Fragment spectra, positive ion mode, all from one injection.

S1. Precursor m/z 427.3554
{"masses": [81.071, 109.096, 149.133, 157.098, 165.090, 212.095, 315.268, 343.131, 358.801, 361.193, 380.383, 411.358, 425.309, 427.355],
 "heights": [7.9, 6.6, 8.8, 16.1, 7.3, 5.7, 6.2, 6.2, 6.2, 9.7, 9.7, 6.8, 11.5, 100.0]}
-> Ion formula probably C29H47O2+. It comes off at 673 s.

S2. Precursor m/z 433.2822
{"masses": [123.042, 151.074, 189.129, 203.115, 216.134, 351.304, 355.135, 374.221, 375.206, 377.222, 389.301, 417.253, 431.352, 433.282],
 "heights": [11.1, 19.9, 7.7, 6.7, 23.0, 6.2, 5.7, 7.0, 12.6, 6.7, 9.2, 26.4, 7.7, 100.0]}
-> The ion is C28H37N2O2+. This scan alone may not settle the call. It comes off at 653 s.

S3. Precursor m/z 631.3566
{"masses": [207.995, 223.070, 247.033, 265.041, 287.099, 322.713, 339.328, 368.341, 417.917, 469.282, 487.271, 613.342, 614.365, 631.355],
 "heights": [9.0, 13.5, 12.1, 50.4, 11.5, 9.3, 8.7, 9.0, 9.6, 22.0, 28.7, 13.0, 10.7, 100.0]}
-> Ion formula probably C30H57NaO10P+. Another ion of the same compound would help confirm this. It comes off at 654 s.

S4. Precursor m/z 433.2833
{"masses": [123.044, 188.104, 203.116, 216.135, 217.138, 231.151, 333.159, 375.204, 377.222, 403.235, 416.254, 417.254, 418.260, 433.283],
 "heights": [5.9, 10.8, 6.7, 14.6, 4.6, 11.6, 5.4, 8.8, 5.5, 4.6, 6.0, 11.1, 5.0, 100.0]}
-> Tentatively CCOc1ccc2c(c1)C(C)=CC(C)(C)N2c1cc(OCC)cc2c1NC(C)(C)C=C2C (C28H36N2O2, [M+H]+). It comes off at 654 s.

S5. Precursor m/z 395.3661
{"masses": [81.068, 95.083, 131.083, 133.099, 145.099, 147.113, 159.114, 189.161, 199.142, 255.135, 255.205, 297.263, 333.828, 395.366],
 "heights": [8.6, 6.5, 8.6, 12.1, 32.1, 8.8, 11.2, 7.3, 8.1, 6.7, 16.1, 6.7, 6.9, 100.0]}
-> No formula scored well. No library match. It comes off at 691 s.

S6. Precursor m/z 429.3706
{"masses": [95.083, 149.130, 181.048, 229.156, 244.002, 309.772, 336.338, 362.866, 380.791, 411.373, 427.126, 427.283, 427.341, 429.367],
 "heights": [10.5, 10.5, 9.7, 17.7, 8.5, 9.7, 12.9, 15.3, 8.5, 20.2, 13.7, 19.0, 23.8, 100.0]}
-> Ion formula probably C29H49O2+. It comes off at 687 s.

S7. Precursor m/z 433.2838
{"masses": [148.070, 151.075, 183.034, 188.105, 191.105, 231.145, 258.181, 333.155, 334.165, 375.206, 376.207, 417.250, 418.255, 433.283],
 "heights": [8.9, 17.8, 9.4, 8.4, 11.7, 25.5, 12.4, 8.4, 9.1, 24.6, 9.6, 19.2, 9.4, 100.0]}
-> The ion is C28H37N2O2+. This scan alone may not settle the call. It comes off at 651 s.

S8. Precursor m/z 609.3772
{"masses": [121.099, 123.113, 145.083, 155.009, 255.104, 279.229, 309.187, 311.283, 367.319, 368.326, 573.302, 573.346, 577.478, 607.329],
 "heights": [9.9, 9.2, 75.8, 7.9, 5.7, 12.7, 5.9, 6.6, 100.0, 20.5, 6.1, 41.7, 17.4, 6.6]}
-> Ion formula probably C30H58O10P+. It comes off at 656 s.
Annotated peaks: m/z 121.099 C9H13+; m/z 155.009 C3H8O5P+; m/z 279.229 C18H31O2+; m/z 309.187 C14H29O7+; m/z 367.319 C23H43O3+; m/z 573.346 C30H54O8P+ loss of 2 H2O

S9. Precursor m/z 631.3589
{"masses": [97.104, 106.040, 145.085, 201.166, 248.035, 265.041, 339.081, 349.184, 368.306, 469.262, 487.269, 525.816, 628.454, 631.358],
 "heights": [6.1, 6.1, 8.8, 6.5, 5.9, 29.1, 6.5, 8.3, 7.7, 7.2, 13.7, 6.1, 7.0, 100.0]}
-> Ion formula probably C30H57NaO10P+. Another ion of the same compound would help confirm this. It comes off at 655 s.

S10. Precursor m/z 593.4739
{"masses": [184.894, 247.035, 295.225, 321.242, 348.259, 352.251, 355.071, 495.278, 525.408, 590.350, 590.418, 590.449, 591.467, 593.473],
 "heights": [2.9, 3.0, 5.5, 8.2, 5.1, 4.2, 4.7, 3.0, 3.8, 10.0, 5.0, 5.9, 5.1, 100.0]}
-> Ion formula probably C36H65O6+. This scan alone may not settle the call. It comes off at 686 s.

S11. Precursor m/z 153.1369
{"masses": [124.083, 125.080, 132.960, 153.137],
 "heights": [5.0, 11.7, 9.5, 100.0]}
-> Ion formula probably C9H17N2+. This scan alone may not settle the call. It comes off at 666 s.

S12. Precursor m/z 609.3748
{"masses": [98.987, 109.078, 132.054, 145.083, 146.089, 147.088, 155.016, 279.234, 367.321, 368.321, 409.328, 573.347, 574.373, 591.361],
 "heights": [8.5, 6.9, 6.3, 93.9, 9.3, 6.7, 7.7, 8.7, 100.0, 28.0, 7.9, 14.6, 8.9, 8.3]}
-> Ion formula probably C30H58O10P+. This scan alone may not settle the call. It comes off at 658 s.

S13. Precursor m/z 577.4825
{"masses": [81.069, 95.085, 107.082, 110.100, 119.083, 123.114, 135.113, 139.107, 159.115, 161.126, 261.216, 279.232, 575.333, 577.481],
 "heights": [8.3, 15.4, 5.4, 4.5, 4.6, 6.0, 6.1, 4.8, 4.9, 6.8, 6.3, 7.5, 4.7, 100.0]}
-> Ion formula probably C36H65O5+. It comes off at 656 s.

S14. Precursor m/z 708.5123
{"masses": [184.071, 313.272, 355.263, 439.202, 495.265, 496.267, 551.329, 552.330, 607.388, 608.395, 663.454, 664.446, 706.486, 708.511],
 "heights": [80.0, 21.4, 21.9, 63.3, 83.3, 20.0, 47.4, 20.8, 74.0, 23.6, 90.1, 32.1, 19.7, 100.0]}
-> Ion formula probably C37H75NO9P+. It comes off at 688 s.
Annotated peaks: m/z 184.071 C5H15NO4P+; m/z 313.272 C19H37O3+; m/z 439.202 C19H36O9P+; m/z 495.265 C23H44O9P+; m/z 551.329 C27H52O9P+ loss of C10H23N; m/z 607.388 C31H60O9P+ loss of C6H15N; m/z 663.454 C35H68O9P+ loss of C2H7N; m/z 664.446 C34H67NO9P+ loss of C3H8; m/z 708.511 C37H75NO9P+ (precursor)

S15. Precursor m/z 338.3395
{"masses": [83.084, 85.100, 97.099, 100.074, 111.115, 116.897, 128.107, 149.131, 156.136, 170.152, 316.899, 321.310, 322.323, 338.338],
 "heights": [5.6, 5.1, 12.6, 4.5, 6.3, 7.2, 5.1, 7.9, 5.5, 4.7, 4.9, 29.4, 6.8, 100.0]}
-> Likely formula C22H43NO ([M+H]+, ion C22H44NO+). It comes off at 690 s.

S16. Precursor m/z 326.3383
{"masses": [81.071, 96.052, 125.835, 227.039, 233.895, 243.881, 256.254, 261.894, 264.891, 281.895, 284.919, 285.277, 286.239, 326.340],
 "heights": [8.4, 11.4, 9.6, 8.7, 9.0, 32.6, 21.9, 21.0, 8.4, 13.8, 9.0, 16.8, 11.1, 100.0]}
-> The ion is C21H44NO+. This scan alone may not settle the call. Some main peaks are unassigned, so the spectrum may be mixed. It comes off at 675 s.

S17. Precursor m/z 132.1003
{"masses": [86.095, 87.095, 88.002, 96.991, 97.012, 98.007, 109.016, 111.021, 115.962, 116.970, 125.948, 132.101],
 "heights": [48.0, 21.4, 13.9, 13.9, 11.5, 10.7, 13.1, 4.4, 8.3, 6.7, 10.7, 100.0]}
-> Ion formula probably C6H14NO2+. It comes off at 666 s.

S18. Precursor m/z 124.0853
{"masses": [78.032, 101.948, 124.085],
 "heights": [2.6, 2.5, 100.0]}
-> Likely formula C6H9N3 ([M+H]+, ion C6H10N3+). It comes off at 660 s.
Annotated peaks: m/z 78.032 C5H4N+ loss of CH6N2; m/z 124.085 C6H10N3+ (precursor)

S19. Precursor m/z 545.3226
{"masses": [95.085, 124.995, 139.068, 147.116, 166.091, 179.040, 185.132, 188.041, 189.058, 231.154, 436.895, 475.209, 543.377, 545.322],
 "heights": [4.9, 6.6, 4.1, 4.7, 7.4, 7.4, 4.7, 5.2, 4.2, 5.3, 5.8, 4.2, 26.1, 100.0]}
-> Low-mass fragments fit 147.116 C11H15+, 95.085 C7H11+. No formula scored well. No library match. It comes off at 662 s.

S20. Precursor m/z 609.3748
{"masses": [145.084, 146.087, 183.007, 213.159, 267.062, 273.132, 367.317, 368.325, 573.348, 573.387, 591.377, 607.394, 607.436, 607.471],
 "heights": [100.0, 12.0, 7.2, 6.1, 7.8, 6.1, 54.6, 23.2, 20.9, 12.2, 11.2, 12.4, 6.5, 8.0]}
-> Ion formula probably C30H58O10P+. It comes off at 659 s.
Annotated peaks: m/z 145.084 C7H13O3+; m/z 273.132 C13H21O6+; m/z 367.317 C23H43O3+; m/z 573.348 C30H54O8P+ loss of 2 H2O

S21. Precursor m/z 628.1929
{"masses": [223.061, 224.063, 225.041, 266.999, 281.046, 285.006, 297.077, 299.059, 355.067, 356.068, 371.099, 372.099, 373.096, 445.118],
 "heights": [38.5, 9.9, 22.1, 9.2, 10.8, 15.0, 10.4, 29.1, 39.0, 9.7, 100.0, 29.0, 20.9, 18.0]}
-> Reads as siloxane background ion. It comes off at 682 s.

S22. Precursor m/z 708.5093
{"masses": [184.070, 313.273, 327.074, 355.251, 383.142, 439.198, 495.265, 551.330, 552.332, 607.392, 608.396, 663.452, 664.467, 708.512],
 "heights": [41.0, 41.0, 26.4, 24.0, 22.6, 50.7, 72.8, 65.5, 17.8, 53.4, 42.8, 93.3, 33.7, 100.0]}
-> Ion formula probably C37H75NO9P+. This scan alone may not settle the call. It comes off at 689 s.
Annotated peaks: m/z 313.273 C19H37O3+; m/z 495.265 C23H44O9P+; m/z 551.330 C27H52O9P+ loss of C10H23N; m/z 607.392 C31H60O9P+ loss of C6H15N; m/z 663.452 C35H68O9P+ loss of C2H7N; m/z 708.512 C37H75NO9P+ (precursor)

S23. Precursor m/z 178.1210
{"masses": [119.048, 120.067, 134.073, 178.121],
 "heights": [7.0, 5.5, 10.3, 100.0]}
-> Ion formula probably C11H16NO+. This scan alone may not settle the call. It comes off at 667 s.

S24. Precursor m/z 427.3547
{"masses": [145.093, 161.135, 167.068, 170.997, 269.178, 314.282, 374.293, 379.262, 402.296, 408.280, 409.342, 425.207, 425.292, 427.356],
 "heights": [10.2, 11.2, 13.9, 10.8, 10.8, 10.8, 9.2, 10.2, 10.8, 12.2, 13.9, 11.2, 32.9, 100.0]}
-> Ion formula probably C29H47O2+. It comes off at 671 s.

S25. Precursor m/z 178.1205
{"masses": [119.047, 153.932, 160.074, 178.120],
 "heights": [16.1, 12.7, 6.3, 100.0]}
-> Ion formula probably C11H16NO+. This scan alone may not settle the call. It comes off at 668 s.

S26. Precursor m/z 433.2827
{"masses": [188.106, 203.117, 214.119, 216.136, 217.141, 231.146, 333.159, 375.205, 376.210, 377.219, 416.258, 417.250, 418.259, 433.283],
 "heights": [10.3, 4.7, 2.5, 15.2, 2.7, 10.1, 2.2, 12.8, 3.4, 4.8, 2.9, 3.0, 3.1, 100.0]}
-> Likely CCOc1ccc2c(c1)C(C)=CC(C)(C)N2c1cc(OCC)cc2c1NC(C)(C)C=C2C (C28H36N2O2, [M+H]+). It comes off at 655 s.
Annotated peaks: m/z 188.106 C12H14NO+; m/z 203.117 C12H15N2O+; m/z 216.136 C14H18NO+; m/z 231.146 C14H19N2O+; m/z 333.159 C21H21N2O2+ loss of C7H16; m/z 375.205 C24H27N2O2+ loss of C4H10; m/z 377.219 C24H29N2O2+ loss of C4H8; m/z 416.258 C28H34NO2+ loss of NH3; m/z 417.250 C27H33N2O2+ loss of CH4; m/z 433.283 C28H37N2O2+ (precursor)
Structure candidates for C28H36N2O2 [M+H]+, most likely first: CCOc1ccc2c(c1)C(C)=CC(C)(C)N2c1cc(OCC)cc2c1NC(C)(C)C=C2C, p=0.71; something else, p=0.29

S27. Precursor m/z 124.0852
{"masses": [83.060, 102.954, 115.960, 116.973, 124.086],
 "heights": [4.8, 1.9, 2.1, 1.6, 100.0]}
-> Ion formula probably C6H10N3+. This scan alone may not settle the call. It comes off at 661 s.

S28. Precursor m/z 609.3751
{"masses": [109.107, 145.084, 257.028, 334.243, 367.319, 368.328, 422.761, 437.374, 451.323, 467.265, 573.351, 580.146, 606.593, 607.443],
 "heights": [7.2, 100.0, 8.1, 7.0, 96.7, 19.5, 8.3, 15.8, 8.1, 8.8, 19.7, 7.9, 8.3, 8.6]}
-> Ion formula probably C30H58O10P+. It comes off at 654 s.
Annotated peaks: m/z 145.084 C7H13O3+; m/z 367.319 C23H43O3+; m/z 437.374 C24H54O4P+ loss of C6H4O6; m/z 573.351 C30H54O8P+ loss of 2 H2O

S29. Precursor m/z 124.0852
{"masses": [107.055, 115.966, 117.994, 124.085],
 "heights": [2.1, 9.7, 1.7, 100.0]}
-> Reads as inorganic or metal-containing ion. This scan alone may not settle the call. It comes off at 659 s.

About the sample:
Source: Mus musculus
Mass spectrometer: maXis
Preparation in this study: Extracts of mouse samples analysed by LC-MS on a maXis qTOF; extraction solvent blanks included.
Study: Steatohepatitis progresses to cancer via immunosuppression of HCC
